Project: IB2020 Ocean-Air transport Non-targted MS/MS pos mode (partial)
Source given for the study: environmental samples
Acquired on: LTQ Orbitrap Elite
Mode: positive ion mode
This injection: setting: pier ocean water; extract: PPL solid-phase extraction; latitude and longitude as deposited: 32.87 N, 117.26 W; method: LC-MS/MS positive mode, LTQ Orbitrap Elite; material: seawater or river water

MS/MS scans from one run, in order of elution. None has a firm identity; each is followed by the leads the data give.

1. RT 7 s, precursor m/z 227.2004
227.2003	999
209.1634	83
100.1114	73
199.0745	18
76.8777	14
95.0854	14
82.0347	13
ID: Best ion formula, uncertain: C14H27O2+. This spectrum alone may not be enough to confirm it.

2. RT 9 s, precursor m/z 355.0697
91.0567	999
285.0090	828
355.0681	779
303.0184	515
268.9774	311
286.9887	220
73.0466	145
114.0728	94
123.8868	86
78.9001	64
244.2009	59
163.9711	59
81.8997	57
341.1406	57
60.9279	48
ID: Reads as siloxane background ion. This scan alone may not settle the call.

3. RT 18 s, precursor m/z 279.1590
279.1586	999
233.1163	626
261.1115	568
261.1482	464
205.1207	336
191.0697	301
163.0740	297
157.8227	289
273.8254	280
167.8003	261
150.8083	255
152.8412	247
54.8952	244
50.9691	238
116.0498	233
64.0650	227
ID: Likely formula C16H22O4 ([M+H]+, ion C16H23O4+).

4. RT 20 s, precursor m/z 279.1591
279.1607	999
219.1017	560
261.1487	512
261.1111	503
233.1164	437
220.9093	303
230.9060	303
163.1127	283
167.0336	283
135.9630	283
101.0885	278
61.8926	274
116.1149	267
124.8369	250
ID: Composition C16H23O4+; not identified further.

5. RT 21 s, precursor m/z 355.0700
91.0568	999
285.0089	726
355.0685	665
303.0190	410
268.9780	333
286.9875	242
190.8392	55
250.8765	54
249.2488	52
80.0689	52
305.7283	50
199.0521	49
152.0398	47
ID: Reads as siloxane background ion. This scan alone may not settle the call.

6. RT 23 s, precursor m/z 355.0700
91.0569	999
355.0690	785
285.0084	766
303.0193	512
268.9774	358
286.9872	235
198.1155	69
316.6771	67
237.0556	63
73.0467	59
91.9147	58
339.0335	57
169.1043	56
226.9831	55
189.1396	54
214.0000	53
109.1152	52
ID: Reads as siloxane background ion. This scan alone may not settle the call.

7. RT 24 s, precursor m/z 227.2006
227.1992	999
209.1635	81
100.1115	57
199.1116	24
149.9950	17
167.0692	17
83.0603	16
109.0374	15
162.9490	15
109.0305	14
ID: Formula: undetermined. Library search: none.

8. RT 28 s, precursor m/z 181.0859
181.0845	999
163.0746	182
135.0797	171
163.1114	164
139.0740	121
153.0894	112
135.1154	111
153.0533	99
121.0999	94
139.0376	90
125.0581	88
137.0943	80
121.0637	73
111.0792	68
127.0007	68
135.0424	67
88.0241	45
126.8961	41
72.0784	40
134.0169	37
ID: Likely formula C10H12O3 ([M+H]+, ion C10H13O3+). This scan alone may not settle the call.
Peak formulas, by exact mass: 111.0792 = C7H11O+ (C3H2O2 lost); 121.0637 = C8H9O+ (C2H4O2 lost); 135.0797 = C9H11O+ (CH2O2 lost); 139.0376 = C7H7O3+ (C3H6 lost); 139.0740 = C8H11O2+ (C2H2O lost); 153.0533 = C8H9O3+ (C2H4 lost); 153.0894 = C9H13O2+ (CO lost); 163.0746 = C10H11O2+ (H2O lost); 181.0845 = precursor
Structure candidates for C10H12O3 [M+H]+, most likely first: Anisyl acetate, COc1ccc(COC(C)=O)cc1 (20%); COc1ccc(CCC(=O)O)cc1 (3%); something else (77%)

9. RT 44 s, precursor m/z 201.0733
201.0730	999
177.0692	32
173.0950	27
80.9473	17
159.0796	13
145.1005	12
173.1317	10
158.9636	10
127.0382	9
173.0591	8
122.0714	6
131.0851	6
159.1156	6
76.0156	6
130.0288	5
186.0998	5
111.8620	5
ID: By mass alone: 127.0382 C6H7O3+. Formula: undetermined. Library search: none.

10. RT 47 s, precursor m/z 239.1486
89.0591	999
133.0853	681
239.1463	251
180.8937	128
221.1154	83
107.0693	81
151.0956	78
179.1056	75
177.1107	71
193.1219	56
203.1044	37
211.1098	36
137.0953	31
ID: Likely pentaethylene glycol, OCCOCCOCCOCCOCCO or a close isomer (C10H22O6, [M+H]+). Likely class: Organooxygen compounds.
Peak formulas, by exact mass: 89.0591 = C4H9O2+ (C6H14O4 lost); 107.0693 = C4H11O3+ (C6H12O3 lost); 133.0853 = C6H13O3+ (C4H10O3 lost); 151.0956 = C6H15O4+ (C4H8O2 lost); 177.1107 = C8H17O4+ (C2H6O2 lost); 239.1463 = precursor
Structure candidates for C10H22O6 [M+H]+, most likely first: pentaethylene glycol, OCCOCCOCCOCCOCCO (49%); something else (51%)

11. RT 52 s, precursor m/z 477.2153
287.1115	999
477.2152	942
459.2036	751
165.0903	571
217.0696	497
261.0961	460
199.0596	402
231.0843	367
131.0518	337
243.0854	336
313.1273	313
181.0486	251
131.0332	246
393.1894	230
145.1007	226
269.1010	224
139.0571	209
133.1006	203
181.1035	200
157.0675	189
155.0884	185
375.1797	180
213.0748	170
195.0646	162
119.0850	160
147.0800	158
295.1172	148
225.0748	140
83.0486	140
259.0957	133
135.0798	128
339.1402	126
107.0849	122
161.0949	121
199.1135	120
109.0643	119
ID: Precursor loses H2O to 459.2036. By mass alone: 161.0949 C11H13O+, 145.1007 C11H13+, 135.0798 C9H11O+, 133.1006 C10H13+, 131.0332 C5H7O4+, 119.0850 C9H11+, 109.0643 C7H9O+, 107.0849 C8H11+, 83.0486 C5H7O+. Candidate ion formulas, none certain: C22H37O9S+, score 0.15. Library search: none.

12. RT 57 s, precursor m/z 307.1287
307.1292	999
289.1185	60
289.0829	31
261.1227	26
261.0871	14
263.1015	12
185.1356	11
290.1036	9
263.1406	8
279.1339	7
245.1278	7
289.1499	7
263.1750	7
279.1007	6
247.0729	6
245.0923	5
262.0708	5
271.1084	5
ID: Best ion formula, uncertain: C15H19N2O5+. This spectrum alone may not be enough to confirm it.

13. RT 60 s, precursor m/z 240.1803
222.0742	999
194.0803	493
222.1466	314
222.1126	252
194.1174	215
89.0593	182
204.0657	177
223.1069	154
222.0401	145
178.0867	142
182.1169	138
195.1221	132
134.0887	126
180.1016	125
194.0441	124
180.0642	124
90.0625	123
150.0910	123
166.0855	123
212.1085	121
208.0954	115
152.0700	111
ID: Composition C10H26NO5+; not identified further. This scan alone may not settle the call.

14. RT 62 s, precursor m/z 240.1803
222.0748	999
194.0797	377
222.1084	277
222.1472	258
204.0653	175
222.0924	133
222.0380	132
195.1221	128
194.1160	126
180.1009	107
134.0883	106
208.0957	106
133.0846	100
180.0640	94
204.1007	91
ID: Composition C10H26NO5+; not identified further. This scan alone may not settle the call.

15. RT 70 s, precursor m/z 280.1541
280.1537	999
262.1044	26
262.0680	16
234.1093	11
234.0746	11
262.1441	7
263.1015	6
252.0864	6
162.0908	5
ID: Best ion formula, uncertain: C15H22NO4+. This scan alone may not settle the call.

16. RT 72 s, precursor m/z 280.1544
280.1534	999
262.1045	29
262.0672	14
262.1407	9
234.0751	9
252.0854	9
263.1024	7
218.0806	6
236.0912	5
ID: Best ion formula, uncertain: C15H22NO4+. This scan alone may not settle the call.
